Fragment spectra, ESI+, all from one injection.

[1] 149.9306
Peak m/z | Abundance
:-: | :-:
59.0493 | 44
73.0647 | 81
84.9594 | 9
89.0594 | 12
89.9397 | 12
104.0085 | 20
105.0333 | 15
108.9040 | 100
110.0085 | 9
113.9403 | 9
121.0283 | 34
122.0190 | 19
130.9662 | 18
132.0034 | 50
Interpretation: No formula scored well. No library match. RT = 1.7 min

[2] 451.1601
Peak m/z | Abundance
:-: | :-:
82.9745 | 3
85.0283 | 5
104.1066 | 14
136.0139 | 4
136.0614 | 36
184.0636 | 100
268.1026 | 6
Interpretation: Low-mass fragments fit 136.0614 C5H6N5+, 104.1066 C5H14NO+, 85.0283 C4H5O2+. Possible markers: 136.0614 (protonated adenine). No formula scored well. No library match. RT = 1.4 min

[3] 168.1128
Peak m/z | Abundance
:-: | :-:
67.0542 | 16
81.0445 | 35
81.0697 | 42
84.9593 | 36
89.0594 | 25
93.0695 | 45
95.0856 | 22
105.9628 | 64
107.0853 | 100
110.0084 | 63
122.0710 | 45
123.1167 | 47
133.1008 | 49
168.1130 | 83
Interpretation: Best ion formula, uncertain: C8H14N3O+. RT = 1.3 min

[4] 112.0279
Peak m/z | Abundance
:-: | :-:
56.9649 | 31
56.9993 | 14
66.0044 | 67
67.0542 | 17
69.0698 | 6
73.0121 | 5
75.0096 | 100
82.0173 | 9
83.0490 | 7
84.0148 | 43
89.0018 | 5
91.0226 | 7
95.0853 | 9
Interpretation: No formula scored well. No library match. RT = 1.4 min

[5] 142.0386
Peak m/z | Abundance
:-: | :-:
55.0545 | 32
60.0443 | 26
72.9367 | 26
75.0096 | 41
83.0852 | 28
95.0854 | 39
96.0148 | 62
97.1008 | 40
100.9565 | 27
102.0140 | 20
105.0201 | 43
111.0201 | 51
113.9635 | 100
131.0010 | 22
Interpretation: Low-mass fragments fit 60.0443 C2H6NO+. No formula scored well. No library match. RT = 1.5 min

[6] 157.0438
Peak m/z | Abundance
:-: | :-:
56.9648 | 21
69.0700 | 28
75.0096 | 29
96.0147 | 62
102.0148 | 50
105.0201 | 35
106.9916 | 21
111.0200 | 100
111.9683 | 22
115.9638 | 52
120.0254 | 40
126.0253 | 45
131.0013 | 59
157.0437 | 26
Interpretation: Low-mass fragments fit 69.0700 C5H9+. No formula scored well. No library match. RT = 1.4 min

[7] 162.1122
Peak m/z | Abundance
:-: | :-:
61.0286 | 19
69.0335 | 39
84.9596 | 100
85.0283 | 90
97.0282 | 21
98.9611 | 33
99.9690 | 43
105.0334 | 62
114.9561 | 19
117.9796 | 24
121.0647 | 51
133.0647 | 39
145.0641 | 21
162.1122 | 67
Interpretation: Best ion formula, uncertain: C7H16NO3+. Some main peaks are unassigned, so the spectrum may be mixed. RT = 1.6 min

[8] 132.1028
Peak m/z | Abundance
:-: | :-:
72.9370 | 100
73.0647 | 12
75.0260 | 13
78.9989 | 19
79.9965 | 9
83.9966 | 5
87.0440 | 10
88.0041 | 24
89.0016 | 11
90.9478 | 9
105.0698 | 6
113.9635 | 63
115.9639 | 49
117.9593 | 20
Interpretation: Losses from the precursor: C2H7N to 87.0440. Low-mass fragments fit 87.0440 C4H7O2+, 73.0647 C4H9O+. No formula scored well. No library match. RT = 2.3 min

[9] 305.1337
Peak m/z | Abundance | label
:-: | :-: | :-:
69.0698 | 29 | C5H9+
84.0442 | 9 | C4H6NO+
96.0442 | 100 | C5H6NO+
97.0281 | 6 | C5H5O2+
98.0599 | 10 | C5H8NO+
98.9752 | 20 | 
111.1169 | 21 | C8H15+
126.0547 | 71 | C6H8NO2+
144.0655 | 7 | C6H10NO3+
144.9807 | 22 | 
158.9968 | 23 | 
170.9967 | 11 | 
171.0991 | 8 | 
286.2211 | 8 | 
Interpretation: Best ion formula, uncertain: C12H21N2O7+. Confidence 0.78. RT = 1.3 min

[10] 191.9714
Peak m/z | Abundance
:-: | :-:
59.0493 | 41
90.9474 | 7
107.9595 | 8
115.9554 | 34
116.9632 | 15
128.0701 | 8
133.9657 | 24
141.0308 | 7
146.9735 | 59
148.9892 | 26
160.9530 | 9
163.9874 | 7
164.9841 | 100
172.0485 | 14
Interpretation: Reads as inorganic or metal-containing ion. Confidence 0.80. RT = 1.5 min

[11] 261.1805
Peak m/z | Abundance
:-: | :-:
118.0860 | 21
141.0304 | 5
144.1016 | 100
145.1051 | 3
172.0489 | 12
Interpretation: Low-mass fragments fit 144.1016 C7H14NO2+, 118.0860 C5H12NO2+. Ranked ion formulas (unconfirmed): C12H25N2O4+ (score 0.39, explains 50%). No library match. RT = 1.3 min

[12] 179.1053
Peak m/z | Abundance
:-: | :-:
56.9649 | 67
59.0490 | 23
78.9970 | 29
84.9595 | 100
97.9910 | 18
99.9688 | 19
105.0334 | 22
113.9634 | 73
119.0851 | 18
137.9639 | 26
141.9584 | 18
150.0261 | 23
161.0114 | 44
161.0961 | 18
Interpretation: C11H15O2+; most likely C11H14O2 as [M+H]+. No structure assigned. Some main peaks are unassigned, so the spectrum may be mixed. RT = 1.2 min

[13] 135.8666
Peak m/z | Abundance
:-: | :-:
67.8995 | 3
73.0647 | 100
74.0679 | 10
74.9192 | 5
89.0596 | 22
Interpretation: No formula scored well. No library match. RT = 2.4 min

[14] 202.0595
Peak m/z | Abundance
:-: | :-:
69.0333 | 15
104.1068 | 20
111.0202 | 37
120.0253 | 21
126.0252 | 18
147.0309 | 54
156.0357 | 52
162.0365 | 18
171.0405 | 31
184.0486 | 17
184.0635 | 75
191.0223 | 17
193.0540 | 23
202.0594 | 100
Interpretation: Losses from the precursor: H2O to 184.0486. Low-mass fragments fit 69.0333 C4H5O+. No formula scored well. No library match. RT = 1.4 min

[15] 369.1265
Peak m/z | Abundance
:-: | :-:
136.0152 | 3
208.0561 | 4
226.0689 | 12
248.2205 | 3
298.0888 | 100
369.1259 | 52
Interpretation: Ranked ion formulas (unconfirmed): C20H21N2O3S+ (score 0.81, explains 76%); C14H22N2NaO8+ (score 0.15, explains 76%). The first would be C20H20N2O3S as [M+H]+. Assuming C20H21N2O3S+: fragment formulas: 298.0888 C17H16NO2S+, 226.0689 C14H12NS+. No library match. RT = 3.2 min

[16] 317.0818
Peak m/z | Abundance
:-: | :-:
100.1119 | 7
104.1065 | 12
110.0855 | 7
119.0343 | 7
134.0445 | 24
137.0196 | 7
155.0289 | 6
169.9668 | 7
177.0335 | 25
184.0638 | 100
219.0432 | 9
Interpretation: Low-mass fragments fit 104.1065 C5H14NO+, 100.1119 C6H14N+. No formula scored well. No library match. RT = 1.4 min

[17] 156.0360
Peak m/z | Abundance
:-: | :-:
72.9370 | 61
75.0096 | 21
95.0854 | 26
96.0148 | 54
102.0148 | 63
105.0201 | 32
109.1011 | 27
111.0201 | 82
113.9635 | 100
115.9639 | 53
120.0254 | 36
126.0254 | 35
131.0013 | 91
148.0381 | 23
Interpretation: Losses from the precursor: CH2O to 126.0254, C2H4O2 to 96.0148. No formula scored well. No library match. RT = 1.5 min

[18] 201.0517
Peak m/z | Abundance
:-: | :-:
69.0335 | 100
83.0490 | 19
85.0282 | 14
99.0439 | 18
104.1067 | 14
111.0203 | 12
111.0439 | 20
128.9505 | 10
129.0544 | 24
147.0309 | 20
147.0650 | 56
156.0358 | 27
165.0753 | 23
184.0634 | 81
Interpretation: Losses from the precursor: HCl to 165.0753. Low-mass fragments fit 129.0544 C6H9O3+, 111.0439 C6H7O2+, 99.0439 C5H7O2+, 85.0282 C4H5O2+, 83.0490 C5H7O+, 69.0335 C4H5O+. No formula scored well. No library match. RT = 1.4 min

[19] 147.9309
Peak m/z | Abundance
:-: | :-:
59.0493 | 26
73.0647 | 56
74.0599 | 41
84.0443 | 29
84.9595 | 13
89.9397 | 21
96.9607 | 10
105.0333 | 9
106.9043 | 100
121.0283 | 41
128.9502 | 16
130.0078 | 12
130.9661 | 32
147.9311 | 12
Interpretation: No formula scored well. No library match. RT = 1.7 min

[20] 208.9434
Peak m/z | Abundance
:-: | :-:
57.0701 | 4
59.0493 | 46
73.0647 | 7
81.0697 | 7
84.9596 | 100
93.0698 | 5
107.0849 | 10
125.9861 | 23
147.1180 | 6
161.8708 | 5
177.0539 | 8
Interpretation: Reads as inorganic or metal-containing ion. Confidence 0.80. RT = 3.2 min

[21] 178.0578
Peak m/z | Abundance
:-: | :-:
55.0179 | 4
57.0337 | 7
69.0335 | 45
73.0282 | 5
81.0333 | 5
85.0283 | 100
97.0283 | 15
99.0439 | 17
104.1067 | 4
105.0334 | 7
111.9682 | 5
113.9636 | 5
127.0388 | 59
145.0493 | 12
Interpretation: Low-mass fragments fit 99.0439 C5H7O2+, 97.0283 C5H5O2+, 85.0283 C4H5O2+, 73.0282 C3H5O2+, 69.0335 C4H5O+, 57.0337 C3H5O+. No formula scored well. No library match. RT = 1.4 min

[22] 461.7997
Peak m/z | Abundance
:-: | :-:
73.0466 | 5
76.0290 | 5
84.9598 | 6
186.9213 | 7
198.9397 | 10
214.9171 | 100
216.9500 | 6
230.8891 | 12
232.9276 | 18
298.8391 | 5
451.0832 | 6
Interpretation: Reads as inorganic or metal-containing ion. Confidence 0.80. RT = 0.9 min

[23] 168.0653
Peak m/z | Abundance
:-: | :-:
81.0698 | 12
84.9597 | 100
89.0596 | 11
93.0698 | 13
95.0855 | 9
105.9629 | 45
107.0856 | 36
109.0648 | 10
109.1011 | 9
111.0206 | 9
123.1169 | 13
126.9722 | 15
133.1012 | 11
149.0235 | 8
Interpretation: Best ion formula, uncertain: C8H10NO3+. Some main peaks are unassigned, so the spectrum may be mixed. RT = 3.3 min

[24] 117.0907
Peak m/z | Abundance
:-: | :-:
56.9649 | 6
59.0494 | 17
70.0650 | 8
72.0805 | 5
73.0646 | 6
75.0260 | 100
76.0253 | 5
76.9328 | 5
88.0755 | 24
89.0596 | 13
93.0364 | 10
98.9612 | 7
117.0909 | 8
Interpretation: Ion formula C6H13O2+; adduct and structure open. This scan alone may not settle the call. Some main peaks are unassigned, so the spectrum may be mixed. RT = 4.0 min

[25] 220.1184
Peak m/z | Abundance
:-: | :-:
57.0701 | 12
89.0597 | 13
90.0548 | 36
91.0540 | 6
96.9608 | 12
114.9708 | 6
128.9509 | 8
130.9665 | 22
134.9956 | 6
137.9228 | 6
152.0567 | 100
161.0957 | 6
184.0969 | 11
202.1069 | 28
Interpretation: Ion formula C9H18NO5+; adduct and structure open. This scan alone may not settle the call. RT = 2.3 min

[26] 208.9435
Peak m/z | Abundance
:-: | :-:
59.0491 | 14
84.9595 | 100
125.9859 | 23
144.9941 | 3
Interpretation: Reads as inorganic or metal-containing ion. Confidence 0.80. RT = 0.8 min

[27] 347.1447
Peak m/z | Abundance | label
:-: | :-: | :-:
75.0259 | 43 | 
96.0444 | 5 | C5H6NO+
117.0732 | 5 | 
126.0547 | 9 | C6H8NO2+
138.0547 | 100 | C7H8NO2+
139.0584 | 4 | 
144.0652 | 13 | C6H10NO3+
168.0659 | 4 | 
286.2191 | 17 | 
287.2216 | 6 | 
304.2308 | 9 | 
305.2344 | 4 | 
Interpretation: Best ion formula, uncertain: C14H23N2O8+. Confidence 0.58. RT = 3.0 min.
Chance of each structure for C14H24N2O9 [M+H-H2O]+: 0.11 (NAM)-A, CC(=O)NC1C(O)OC(CO)C(O)C1OC(C)C(=O)NC(C)C(=O)O | 0.89 not listed

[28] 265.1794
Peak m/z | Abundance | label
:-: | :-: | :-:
82.9615 | 7 | 
91.9288 | 7 | 
102.9971 | 9 | 
106.9692 | 7 | 
148.8564 | 8 | 
177.0912 | 100 | C11H13O2+
219.1493 | 35 | 
258.0918 | 10 | 
Interpretation: Best ion formula, uncertain: C16H25O3+. Confidence 0.66. RT = 2.8 min

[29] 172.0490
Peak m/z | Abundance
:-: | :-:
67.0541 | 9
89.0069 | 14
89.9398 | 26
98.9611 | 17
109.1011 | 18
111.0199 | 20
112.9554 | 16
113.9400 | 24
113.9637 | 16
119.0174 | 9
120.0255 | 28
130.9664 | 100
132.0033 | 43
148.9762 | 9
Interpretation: Low-mass fragments fit 67.0541 C5H7+. No formula scored well. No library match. RT = 1.5 min

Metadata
The study covers: Aspergillaceae sp., Meruliaceae sp.
Mass spectrometer: Q Exactive Plus
Preparation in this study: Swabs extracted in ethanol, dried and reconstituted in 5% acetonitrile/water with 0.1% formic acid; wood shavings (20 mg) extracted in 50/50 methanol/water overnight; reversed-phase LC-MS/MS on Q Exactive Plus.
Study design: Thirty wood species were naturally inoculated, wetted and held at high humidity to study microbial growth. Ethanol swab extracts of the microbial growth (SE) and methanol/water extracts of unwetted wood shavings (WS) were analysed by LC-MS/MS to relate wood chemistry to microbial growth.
Extract: ethanol swab extract
Method: reverse phase LC-MS/MS, Q Exactive Plus
Material: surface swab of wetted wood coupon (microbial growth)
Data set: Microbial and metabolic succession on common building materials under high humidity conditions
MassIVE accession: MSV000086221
